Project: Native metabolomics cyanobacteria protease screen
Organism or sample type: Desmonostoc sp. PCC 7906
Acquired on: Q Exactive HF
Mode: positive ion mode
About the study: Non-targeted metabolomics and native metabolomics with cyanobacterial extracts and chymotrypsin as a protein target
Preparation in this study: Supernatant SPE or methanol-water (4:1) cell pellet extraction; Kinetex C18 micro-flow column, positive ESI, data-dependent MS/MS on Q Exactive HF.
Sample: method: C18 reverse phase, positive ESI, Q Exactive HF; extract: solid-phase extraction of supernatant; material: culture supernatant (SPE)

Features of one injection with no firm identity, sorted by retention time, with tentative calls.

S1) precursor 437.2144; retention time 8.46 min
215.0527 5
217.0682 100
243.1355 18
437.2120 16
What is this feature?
Tentative formulas, best first: C21H34NaO8+, score 0.59. Top candidate: [M+Na]+ of C21H34O8. Assuming C21H34NaO8+: fragment formulas: 243.1355 C14H20NaO2+, 217.0682 C7H14NaO6+, 215.0527 C7H12NaO6+. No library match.

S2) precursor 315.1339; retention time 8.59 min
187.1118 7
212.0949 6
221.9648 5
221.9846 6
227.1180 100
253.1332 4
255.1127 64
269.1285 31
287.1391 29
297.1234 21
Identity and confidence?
[M+H]+ of C17H18N2O4; a weak lead is C=CC1=C(C)C(=O)NC1=Cc1[nH]c(C=O)c(CCC(=O)O)c1C or something close to it. (p = 0.51).
Assigned peaks: 187.1118: C13H15O+; 227.1180: C14H15N2O+ (C3H4O3 lost); 255.1127: C15H15N2O2+ (C2H4O2 lost); 269.1285: C16H17N2O2+ (CH2O2 lost); 287.1391: C16H19N2O3+ (CO lost); 297.1234: C17H17N2O3+ (H2O lost)
Structure candidates for C17H18N2O4 [M+H]+, most likely first: C=CC1=C(C)C(=O)NC1=Cc1[nH]c(C=O)c(CCC(=O)O)c1C (23%); C=CC1=C(C)C(=Cc2[nH]c(C=O)c(CCC(=O)O)c2C)NC1=O (23%); other (54%)

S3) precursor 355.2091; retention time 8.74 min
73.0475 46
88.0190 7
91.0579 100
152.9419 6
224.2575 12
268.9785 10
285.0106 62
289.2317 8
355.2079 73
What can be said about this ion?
Likely siloxane background ion. (p = 0.95)

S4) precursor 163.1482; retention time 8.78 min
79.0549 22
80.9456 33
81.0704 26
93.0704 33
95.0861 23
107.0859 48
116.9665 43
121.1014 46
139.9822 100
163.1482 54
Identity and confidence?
Ion formula C12H19+; adduct and structure open. (p = 0.96).
Assigned peaks: 79.0549: C6H7+ (C6H12 lost); 81.0704: C6H9+ (C6H10 lost); 93.0704: C7H9+ (C5H10 lost); 95.0861: C7H11+ (C5H8 lost); 107.0859: C8H11+ (C4H8 lost); 121.1014: C9H13+ (C3H6 lost); 163.1482: precursor

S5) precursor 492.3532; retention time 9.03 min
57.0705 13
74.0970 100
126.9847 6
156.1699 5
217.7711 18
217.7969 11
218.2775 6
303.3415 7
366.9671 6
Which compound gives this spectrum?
Small ions: 74.0970 C4H12N+, 57.0705 C4H9+. Tentative formulas, best first: C25H50NO8+, score 0.38. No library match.

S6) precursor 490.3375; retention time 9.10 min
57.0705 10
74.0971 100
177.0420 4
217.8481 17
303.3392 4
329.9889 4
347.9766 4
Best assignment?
Small ions: 74.0971 C4H12N+, 57.0705 C4H9+. Tentative formulas, best first: C25H48NO8+, score 0.36. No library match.

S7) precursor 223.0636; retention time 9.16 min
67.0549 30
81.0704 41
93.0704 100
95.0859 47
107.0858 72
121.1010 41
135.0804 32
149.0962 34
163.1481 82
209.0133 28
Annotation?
Small ions: 135.0804 C9H11O+, 107.0858 C8H11+, 95.0859 C7H11+, 93.0704 C7H9+, 81.0704 C6H9+, 67.0549 C5H7+. Formula: undetermined. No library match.

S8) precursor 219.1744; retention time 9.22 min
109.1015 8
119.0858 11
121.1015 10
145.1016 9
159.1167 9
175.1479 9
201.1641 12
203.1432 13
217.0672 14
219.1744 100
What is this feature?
Ion formula C15H23O+; adduct and structure open. (p = 1.00).
Assigned peaks: 109.1015: C8H13+; 119.0858: C9H11+; 121.1015: C9H13+ (C6H10O lost); 145.1016: C11H13+ (C4H10O lost); 159.1167: C12H15+ (C3H8O lost); 175.1479: C13H19+ (C2H4O lost); 201.1641: C15H21+ (H2O lost); 203.1432: C14H19O+ (CH4 lost); 219.1744: precursor

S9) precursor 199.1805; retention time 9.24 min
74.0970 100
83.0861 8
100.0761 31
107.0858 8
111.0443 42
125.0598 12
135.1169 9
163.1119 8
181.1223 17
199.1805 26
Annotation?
Ion formula probably C11H23N2O+. Class: Organic carbonic acids and derivatives. (p = 0.57).
Assigned peaks: 74.0970: C4H12N+; 83.0861: C6H11+; 100.0761: C5H10NO+ (C6H13N lost); 107.0858: C8H11+ (C3H12N2O lost); 135.1169: C10H15+ (CH8N2O lost); 199.1805: precursor
Structure candidates for C11H22N2O [M+H]+, most likely first: 3-cyclohexyl-1,1-diethylurea, CCN(CC)C(=O)NC1CCCCC1 (35%); 1-butyl-3-cyclohexylurea, CCCCNC(=O)NC1CCCCC1 (6%); other (59%)

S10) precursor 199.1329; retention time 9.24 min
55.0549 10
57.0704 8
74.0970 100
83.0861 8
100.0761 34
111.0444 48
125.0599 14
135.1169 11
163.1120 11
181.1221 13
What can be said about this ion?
Likely formula C11H18O3 ([M+H]+, ion C11H19O3+). Some main peaks are unassigned, so the spectrum may be mixed.

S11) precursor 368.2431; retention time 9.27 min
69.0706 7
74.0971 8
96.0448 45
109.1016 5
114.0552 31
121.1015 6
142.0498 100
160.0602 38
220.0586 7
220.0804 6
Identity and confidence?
Likely formula C20H33NO5 ([M+H]+, ion C20H34NO5+). (p = 0.75).
Assigned peaks: 69.0706: C5H9+; 74.0971: C4H12N+; 96.0448: C5H6NO+; 109.1016: C8H13+; 114.0552: C5H8NO2+; 121.1015: C9H13+; 142.0498: C6H8NO3+; 160.0602: C6H10NO4+

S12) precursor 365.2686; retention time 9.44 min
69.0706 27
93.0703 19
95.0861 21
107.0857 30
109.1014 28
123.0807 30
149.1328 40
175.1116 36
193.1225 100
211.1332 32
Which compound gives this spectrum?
Likely formula C22H36O4 ([M+H]+, ion C22H37O4+). (p = 0.81).
Assigned peaks: 69.0706: C5H9+; 93.0703: C7H9+; 95.0861: C7H11+; 107.0857: C8H11+; 109.1014: C8H13+; 123.0807: C8H11O+; 149.1328: C11H17+; 175.1116: C12H15O+; 193.1225: C12H17O2+; 211.1332: C12H19O3+

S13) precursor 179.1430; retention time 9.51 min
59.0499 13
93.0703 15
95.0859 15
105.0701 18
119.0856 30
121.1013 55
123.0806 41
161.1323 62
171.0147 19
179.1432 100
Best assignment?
Likely formula C12H18O ([M+H]+, ion C12H19O+). (p = 0.86).
Assigned peaks: 59.0499: C3H7O+; 93.0703: C7H9+ (C5H10O lost); 95.0859: C7H11+ (C5H8O lost); 105.0701: C8H9+ (C4H10O lost); 119.0856: C9H11+ (C3H8O lost); 121.1013: C9H13+ (C3H6O lost); 123.0806: C8H11O+ (C4H8 lost); 161.1323: C12H17+ (H2O lost); 179.1432: precursor

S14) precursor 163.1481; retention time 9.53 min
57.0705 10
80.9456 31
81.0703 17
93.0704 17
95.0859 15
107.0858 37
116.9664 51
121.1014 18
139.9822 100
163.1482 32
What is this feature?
Ion formula C12H19+; adduct and structure open. Some main peaks are unassigned, so the spectrum may be mixed.

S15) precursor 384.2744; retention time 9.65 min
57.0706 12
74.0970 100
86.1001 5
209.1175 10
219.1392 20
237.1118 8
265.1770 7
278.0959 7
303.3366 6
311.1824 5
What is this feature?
Small ions: 74.0970 C4H12N+. Tentative formulas, best first: C21H38NO5+, score 0.34. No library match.

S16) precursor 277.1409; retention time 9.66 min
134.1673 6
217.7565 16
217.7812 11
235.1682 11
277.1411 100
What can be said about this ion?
Ion formula C14H22NaO4+; adduct and structure open. This ion alone may not settle the call.

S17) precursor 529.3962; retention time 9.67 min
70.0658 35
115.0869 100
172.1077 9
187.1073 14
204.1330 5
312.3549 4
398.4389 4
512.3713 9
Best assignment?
Ion formula probably C27H53N4O6+. (p = 0.84).
Assigned peaks: 70.0658: C4H8N+; 115.0869: C5H11N2O+; 172.1077: C7H14N3O2+; 187.1073: C8H15N2O3+; 512.3713: C27H50N3O6+ (NH3 lost)

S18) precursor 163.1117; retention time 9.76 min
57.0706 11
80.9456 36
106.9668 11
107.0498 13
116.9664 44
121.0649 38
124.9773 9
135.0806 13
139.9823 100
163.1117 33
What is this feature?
Ion formula C11H15O+; adduct and structure open. This ion alone may not settle the call. Some main peaks are unassigned, so the spectrum may be mixed.

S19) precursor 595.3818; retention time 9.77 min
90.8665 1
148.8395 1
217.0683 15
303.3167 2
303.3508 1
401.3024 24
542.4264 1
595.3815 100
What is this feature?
Tentative formulas, best first: C31H56NaO9+, score 0.38. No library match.

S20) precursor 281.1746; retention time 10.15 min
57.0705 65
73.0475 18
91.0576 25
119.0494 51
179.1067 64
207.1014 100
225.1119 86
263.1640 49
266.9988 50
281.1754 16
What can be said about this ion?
Likely formula C16H24O4 ([M+H]+, ion C16H25O4+). (p = 0.90).
Assigned peaks: 57.0705: C4H9+; 119.0494: C8H7O+; 179.1067: C11H15O2+; 207.1014: C12H15O3+ (C4H10O lost); 225.1119: C12H17O4+ (C4H8 lost); 263.1640: C16H23O3+ (H2O lost); 281.1754: precursor

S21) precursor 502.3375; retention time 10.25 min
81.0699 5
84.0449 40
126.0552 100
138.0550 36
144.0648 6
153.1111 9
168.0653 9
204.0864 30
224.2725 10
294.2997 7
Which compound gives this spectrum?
Ion formula probably C26H48NO8+. (p = 0.70).
Assigned peaks: 81.0699: C6H9+; 84.0449: C4H6NO+; 126.0552: C6H8NO2+; 138.0550: C7H8NO2+; 168.0653: C8H10NO3+; 204.0864: C8H14NO5+

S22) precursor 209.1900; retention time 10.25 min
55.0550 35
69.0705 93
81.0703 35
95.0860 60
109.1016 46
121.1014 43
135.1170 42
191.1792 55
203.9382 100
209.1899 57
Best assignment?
Ion formula C14H25O+; adduct and structure open. Class: Fatty Acyls. (p = 1.00).
Assigned peaks: 55.0550: C4H7+; 69.0705: C5H9+; 81.0703: C6H9+; 95.0860: C7H11+; 109.1016: C8H13+; 121.1014: C9H13+ (C5H12O lost); 135.1170: C10H15+ (C4H10O lost); 191.1792: C14H23+ (H2O lost); 209.1899: precursor

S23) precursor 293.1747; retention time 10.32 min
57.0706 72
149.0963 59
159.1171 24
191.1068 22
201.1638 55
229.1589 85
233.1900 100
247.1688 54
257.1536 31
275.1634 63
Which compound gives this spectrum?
Likely formula C17H24O4 ([M+H]+, ion C17H25O4+). (p = 0.83).
Assigned peaks: 57.0706: C4H9+; 149.0963: C10H13O+; 159.1171: C12H15+; 191.1068: C12H15O2+; 201.1638: C15H21+ (C2H4O4 lost); 229.1589: C16H21O+ (CH2O2 + H2O lost); 257.1536: C17H21O2+ (2 H2O lost)

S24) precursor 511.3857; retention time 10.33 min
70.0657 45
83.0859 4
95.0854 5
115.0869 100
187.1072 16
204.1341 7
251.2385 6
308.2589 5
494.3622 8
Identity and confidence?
Ion formula probably C27H51N4O5+. (p = 0.86).
Assigned peaks: 70.0657: C4H8N+; 83.0859: C6H11+; 95.0854: C7H11+; 115.0869: C5H11N2O+; 204.1341: C8H18N3O3+; 251.2385: C17H31O+; 308.2589: C19H34NO2+

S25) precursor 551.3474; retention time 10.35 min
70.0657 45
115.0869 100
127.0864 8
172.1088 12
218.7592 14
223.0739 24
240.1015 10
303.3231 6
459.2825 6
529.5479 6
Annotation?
Small ions: 172.1088 C7H14N3O2+, 127.0864 C6H11N2O+, 115.0869 C5H11N2O+, 70.0657 C4H8N+. Possible markers: 70.0657 (proline immonium). Formula: undetermined. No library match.

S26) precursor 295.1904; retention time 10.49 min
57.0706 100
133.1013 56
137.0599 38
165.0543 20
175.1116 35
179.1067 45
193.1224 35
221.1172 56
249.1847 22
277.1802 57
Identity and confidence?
[M+H]+ of C17H26O4; a weak lead is CC(C)(C)C1=CC(O)(CCC(=O)O)C=C(C(C)(C)C)C1=O or something close to it. (p = 0.54).
Assigned peaks: 57.0706: C4H9+; 133.1013: C10H13+; 137.0599: C8H9O2+; 165.0543: C9H9O3+; 175.1116: C12H15O+; 179.1067: C11H15O2+; 193.1224: C12H17O2+; 221.1172: C13H17O3+ (C4H10O lost); 249.1847: C16H25O2+ (CH2O2 lost); 277.1802: C17H25O3+ (H2O lost)
Structure candidates for C17H26O4 [M+H]+, most likely first: CC(C)(C)C1=CC(O)(CCC(=O)O)C=C(C(C)(C)C)C1=O (23%); other (77%)

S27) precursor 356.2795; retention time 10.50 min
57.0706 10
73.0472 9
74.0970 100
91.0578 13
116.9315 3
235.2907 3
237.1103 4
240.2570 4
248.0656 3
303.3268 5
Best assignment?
Small ions: 74.0970 C4H12N+. Tentative formulas, best first: C20H38NO4+, score 0.34. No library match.

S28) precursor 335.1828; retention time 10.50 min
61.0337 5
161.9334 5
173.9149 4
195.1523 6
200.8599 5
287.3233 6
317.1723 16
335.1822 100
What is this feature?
Ion formula probably C17H28NaO5+.

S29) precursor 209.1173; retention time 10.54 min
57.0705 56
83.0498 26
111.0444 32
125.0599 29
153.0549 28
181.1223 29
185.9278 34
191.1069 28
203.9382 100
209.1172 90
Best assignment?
Ion formula C12H17O3+; adduct and structure open. (p = 0.99).
Assigned peaks: 57.0705: C4H9+; 83.0498: C5H7O+; 111.0444: C6H7O2+ (C6H10O lost); 125.0599: C7H9O2+ (C5H8O lost); 153.0549: C8H9O3+ (C4H8 lost); 181.1223: C11H17O2+ (CO lost); 191.1069: C12H15O2+ (H2O lost); 209.1172: precursor

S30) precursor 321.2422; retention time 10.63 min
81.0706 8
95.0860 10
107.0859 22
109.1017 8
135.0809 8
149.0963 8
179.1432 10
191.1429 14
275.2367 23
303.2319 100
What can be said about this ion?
[M+H]+ of C20H32O3; a weak lead is 12,15-Epoxy-13,14-dimethyloctadeca-12,14,16-trienoic acid, CC=Cc1oc(CCCCCCCCCCC(=O)O)c(C)c1C or something close to it. (p = 0.55).
Assigned peaks: 81.0706: C6H9+; 95.0860: C7H11+; 107.0859: C8H11+; 109.1017: C8H13+; 135.0809: C9H11O+; 149.0963: C10H13O+; 179.1432: C12H19O+; 191.1429: C13H19O+; 275.2367: C19H31O+ (CH2O2 lost); 303.2319: C20H31O2+ (H2O lost)
Structure candidates for C20H32O3 [M+H]+, most likely first: 12,15-Epoxy-13,14-dimethyloctadeca-12,14,16-trienoic acid, CC=Cc1oc(CCCCCCCCCCC(=O)O)c(C)c1C (55%); 6-Oxocativic acid, CC1=CC(=O)C2C(C)(C)CCCC2(C)C1CCC(C)CC(=O)O (6%); other (39%)

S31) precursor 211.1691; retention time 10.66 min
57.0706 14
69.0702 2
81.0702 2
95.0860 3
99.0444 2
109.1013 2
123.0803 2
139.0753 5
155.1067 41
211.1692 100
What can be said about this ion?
Likely formula C13H22O2 ([M+H]+, ion C13H23O2+). (p = 0.71).
Assigned peaks: 57.0706: C4H9+; 69.0702: C5H9+; 81.0702: C6H9+; 95.0860: C7H11+; 99.0444: C5H7O2+; 109.1013: C8H13+; 139.0753: C8H11O2+ (C5H12 lost); 155.1067: C9H15O2+ (C4H8 lost); 211.1692: precursor

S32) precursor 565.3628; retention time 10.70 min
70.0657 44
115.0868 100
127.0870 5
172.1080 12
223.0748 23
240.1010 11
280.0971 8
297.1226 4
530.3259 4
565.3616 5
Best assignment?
Small ions: 172.1080 C7H14N3O2+, 115.0868 C5H11N2O+, 70.0657 C4H8N+. Possible markers: 70.0657 (proline immonium). Tentative formulas, best first: C26H53N4O7S+, score 0.22. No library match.

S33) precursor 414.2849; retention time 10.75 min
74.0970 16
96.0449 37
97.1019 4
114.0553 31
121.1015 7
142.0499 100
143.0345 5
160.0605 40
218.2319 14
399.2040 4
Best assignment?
Likely formula C22H39NO6 ([M+H]+, ion C22H40NO6+). (p = 0.77).
Assigned peaks: 74.0970: C4H12N+; 96.0449: C5H6NO+; 97.1019: C7H13+; 114.0553: C5H8NO2+; 121.1015: C9H13+; 142.0499: C6H8NO3+; 143.0345: C6H7O4+; 160.0605: C6H10NO4+

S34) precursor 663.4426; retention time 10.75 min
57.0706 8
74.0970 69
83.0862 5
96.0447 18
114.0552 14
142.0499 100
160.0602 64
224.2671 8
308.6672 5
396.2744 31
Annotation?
Small ions: 142.0499 C6H8NO3+, 114.0552 C5H8NO2+, 96.0447 C5H6NO+, 83.0862 C6H11+, 74.0970 C4H12N+. Formula: undetermined. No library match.
